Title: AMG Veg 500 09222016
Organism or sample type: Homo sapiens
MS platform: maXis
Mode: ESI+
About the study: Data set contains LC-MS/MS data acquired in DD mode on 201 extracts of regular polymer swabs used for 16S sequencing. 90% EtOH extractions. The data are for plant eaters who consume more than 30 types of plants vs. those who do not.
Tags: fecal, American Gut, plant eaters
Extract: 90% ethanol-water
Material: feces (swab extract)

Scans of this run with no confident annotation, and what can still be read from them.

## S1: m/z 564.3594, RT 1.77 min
89.0589  476 (C4H9O2+), 133.0865  999 (C6H13O3+), 134.0898  119, 175.0991  95, 177.1137  614 (C11H15NO+•), 178.1094  60, 191.0957  80, 221.1393  214, 241.0355  80, 265.1607  57, 283.1749  94 (C12H27O7+), 309.1879  71, 348.0815  70, 446.1992  57, 453.3934  64, 459.2888  126, 547.3324  733 (C24H51O13+), 548.2791  94, 548.3275  116 (C23H50NO13+), 548.3699  57, 549.3302  57, 564.3557  425 (C24H54NO13+ precursor)
Annotation: Best ion formula, uncertain: C24H54NO13+. This scan alone may not settle the call.

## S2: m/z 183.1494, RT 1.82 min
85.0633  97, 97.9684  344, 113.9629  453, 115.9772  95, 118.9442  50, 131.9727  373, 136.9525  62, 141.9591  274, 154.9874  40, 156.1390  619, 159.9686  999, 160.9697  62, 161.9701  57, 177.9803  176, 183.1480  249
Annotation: Likely inorganic or metal-containing ion. This scan alone may not settle the call.

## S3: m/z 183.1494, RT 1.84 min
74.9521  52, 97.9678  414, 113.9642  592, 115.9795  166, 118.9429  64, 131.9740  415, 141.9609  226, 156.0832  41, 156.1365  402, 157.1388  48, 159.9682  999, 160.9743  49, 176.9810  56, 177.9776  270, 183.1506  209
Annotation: Likely inorganic or metal-containing ion. This scan alone may not settle the call.

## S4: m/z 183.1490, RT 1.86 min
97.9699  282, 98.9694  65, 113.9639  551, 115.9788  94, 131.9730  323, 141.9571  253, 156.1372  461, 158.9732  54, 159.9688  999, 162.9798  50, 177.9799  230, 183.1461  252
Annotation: Likely inorganic or metal-containing ion. This scan alone may not settle the call.

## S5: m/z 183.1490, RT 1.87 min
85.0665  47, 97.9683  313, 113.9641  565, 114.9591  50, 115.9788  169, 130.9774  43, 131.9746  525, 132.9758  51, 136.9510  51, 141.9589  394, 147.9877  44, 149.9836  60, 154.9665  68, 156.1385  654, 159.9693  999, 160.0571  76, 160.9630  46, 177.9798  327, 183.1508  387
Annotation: C10H19N2O+; most likely C10H18N2O as [M+H]+. No structure assigned. Some main peaks are unassigned, so the spectrum may be mixed.

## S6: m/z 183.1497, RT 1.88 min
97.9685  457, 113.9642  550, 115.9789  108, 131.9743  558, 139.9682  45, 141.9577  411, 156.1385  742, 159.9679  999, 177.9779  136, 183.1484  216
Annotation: C10H19N2O+; most likely C10H18N2O as [M+H]+. No structure assigned. Some main peaks are unassigned, so the spectrum may be mixed.

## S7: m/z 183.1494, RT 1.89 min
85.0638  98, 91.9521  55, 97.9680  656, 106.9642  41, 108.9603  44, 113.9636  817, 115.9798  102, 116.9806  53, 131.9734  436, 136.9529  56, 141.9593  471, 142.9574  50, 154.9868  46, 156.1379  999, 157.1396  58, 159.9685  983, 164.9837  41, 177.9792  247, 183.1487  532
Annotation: C10H19N2O+; most likely C10H18N2O as [M+H]+. No structure assigned. Some main peaks are unassigned, so the spectrum may be mixed.

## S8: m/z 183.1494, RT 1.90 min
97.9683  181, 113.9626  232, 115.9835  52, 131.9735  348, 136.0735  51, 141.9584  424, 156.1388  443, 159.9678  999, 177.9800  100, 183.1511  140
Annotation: C10H19N2O+; most likely C10H18N2O as [M+H]+. No structure assigned. Some main peaks are unassigned, so the spectrum may be mixed.

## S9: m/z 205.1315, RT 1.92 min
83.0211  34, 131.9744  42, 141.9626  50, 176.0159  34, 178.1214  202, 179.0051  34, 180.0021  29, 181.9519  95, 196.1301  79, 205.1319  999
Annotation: Composition C10H18N2NaO+; not identified further. This scan alone may not settle the call.

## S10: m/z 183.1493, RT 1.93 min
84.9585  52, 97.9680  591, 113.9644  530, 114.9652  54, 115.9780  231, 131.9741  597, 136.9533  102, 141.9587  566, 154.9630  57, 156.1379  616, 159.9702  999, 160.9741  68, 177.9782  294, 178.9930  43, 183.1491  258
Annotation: Likely inorganic or metal-containing ion. This scan alone may not settle the call.

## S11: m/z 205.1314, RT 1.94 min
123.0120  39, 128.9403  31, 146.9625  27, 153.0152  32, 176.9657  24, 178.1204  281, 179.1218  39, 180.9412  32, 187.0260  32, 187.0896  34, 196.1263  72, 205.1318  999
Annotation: Composition C10H18N2NaO+; not identified further. This scan alone may not settle the call.

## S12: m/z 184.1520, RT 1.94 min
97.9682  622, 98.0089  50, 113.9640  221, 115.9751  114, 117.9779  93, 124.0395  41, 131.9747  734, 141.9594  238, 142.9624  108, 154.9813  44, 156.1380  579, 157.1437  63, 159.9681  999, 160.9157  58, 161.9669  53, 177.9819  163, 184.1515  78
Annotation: Best ion formula, uncertain: C10H19N2O+. The selected precursor is its M+1 isotope peak.

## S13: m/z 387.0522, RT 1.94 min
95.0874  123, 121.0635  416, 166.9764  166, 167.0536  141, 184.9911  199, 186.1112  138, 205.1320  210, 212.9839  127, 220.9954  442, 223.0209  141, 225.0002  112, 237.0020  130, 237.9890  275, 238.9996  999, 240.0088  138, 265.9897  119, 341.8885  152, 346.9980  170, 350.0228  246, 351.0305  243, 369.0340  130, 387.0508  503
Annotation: Precursor loses 2 H2O to 351.0305, C6H10O5 to 225.0002. Ranked ion formulas (unconfirmed): C14H16ClN4O5S+ (score 0.10, explains 79%).

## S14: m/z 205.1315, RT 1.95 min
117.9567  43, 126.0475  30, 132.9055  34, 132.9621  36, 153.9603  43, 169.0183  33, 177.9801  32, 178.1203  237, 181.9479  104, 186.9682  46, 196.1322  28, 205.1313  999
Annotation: Best ion formula, uncertain: C10H18N2NaO+. This scan alone may not settle the call.

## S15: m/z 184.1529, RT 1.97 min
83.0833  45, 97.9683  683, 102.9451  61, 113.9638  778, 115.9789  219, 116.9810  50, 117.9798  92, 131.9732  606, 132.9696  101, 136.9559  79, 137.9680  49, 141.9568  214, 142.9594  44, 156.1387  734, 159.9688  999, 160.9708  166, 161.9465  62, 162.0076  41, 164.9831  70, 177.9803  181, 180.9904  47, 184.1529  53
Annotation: Likely inorganic or metal-containing ion.

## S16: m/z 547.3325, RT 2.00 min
87.0428  83, 89.0593  754 (C4H9O2+ (*CCOCCO)), 107.0698  85 (C4H11O3+ (*OCCOCCO)), 131.0758  73, 133.0864  999 (C6H13O3+ (*CCOCCOCCO)), 135.1009  41 (C6H15O3+ (*CCOCCOCCO)), 177.1134  452, 221.1386  54 (C10H21O5+ (*CCOCCOCCOCCOCCO)), 283.1751  42 (C12H27O7+ (*OCCOCCOCCOCCOCCOCCO)), 327.2077  50, 415.2489  44, 527.0003  57, 547.3298  201 (C24H51O13+ precursor)
Annotation: Likely dodecaethylene glycol, OCCOCCOCCOCCOCCOCCOCCOCCOCCOCCOCCOCCO (C24H50O13, [M+H]+). This scan alone may not settle the call.
Structure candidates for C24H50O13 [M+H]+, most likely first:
dodecaethylene glycol, OCCOCCOCCOCCOCCOCCOCCOCCOCCOCCOCCOCCO: 0.77
OCCOCCOCCOCCOCCOCCCCOCCOCCOCCOCCOCCOO: 0.05
none of these: 0.18

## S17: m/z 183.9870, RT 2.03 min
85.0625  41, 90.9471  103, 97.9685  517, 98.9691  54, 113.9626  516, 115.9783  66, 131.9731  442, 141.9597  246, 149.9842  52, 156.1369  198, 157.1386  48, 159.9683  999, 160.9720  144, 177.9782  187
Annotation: Likely inorganic or metal-containing ion.

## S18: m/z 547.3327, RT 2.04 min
89.0588  765 (C4H9O2+ (*CCOCCO)), 90.0626  46, 131.0672  51, 133.0851  999 (C6H13O3+ (*CCOCCOCCO)), 134.0905  77, 175.0955  99 (C8H15O4+), 177.1106  463, 178.1136  49, 221.1388  63 (C10H21O5+ (*CCOCCOCCOCCOCCO)), 283.1742  55 (C12H27O7+ (*OCCOCCOCCOCCOCCOCCO)), 547.3298  116 (C24H51O13+ precursor)
Annotation: Likely dodecaethylene glycol, OCCOCCOCCOCCOCCOCCOCCOCCOCCOCCOCCOCCO (C24H50O13, [M+H]+). Likely class: Organooxygen compounds. This scan alone may not settle the call.
Structure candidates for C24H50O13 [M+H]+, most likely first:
dodecaethylene glycol, OCCOCCOCCOCCOCCOCCOCCOCCOCCOCCOCCOCCO: 0.77
OCCOCCOCCOCCOCCOCCCCOCCOCCOCCOCCOCCOO: 0.05
none of these: 0.18

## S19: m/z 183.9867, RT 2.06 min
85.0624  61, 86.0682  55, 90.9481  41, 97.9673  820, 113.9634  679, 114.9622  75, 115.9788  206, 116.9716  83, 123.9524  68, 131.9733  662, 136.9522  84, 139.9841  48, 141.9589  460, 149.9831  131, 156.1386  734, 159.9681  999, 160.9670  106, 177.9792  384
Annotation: Likely inorganic or metal-containing ion.

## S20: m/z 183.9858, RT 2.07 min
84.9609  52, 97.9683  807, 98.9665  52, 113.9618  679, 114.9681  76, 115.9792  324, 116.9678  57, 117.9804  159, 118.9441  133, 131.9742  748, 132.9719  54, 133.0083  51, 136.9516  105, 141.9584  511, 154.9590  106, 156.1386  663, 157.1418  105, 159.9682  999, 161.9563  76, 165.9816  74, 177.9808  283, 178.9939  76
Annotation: Likely inorganic or metal-containing ion.

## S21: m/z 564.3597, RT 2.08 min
87.0440  114 (C4H7O2+), 89.0590  620 (C4H9O2+ (*CCOCCO)), 103.0375  81, 133.0856  944 (C6H13O3+ (*CCOCCOCCO)), 177.1109  484, 221.1395  107, 265.1614  90, 309.1948  67, 327.2055  81, 353.2146  53, 371.2353  57, 503.3119  51, 547.3303  999 (C24H51O13+), 548.3372  284, 564.3582  408 (C24H54NO13+ precursor)
Annotation: Likely dodecaethylene glycol, OCCOCCOCCOCCOCCOCCOCCOCCOCCOCCOCCOCCO (C24H50O13, [M+NH4]+). This scan alone may not settle the call.
Structure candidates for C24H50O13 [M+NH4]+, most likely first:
dodecaethylene glycol, OCCOCCOCCOCCOCCOCCOCCOCCOCCOCCOCCOCCO: 0.79
none of these: 0.21

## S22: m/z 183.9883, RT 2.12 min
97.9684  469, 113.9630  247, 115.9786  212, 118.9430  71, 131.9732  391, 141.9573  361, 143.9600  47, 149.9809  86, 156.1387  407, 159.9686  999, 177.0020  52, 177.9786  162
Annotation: Likely inorganic or metal-containing ion.
